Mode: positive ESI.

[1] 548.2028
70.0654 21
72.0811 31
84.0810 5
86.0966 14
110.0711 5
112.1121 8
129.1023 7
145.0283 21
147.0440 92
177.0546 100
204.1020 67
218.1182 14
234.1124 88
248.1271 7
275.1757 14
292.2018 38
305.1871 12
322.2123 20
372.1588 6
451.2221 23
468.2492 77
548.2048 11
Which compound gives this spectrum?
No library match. Formula candidates: C29H30N3O8+ (score 0.33, explains 81%). By mass alone: 129.1023 C6H13N2O+, 112.1121 C7H14N+, 86.0966 C5H12N+, 72.0811 C4H10N+, 70.0654 C4H8N+. Often a marker: 70.0654 (proline immonium); isomers are possible. It comes off at 3.0 min.

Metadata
Source given for the study: environmental samples
Instrument: Q Exactive
Preparation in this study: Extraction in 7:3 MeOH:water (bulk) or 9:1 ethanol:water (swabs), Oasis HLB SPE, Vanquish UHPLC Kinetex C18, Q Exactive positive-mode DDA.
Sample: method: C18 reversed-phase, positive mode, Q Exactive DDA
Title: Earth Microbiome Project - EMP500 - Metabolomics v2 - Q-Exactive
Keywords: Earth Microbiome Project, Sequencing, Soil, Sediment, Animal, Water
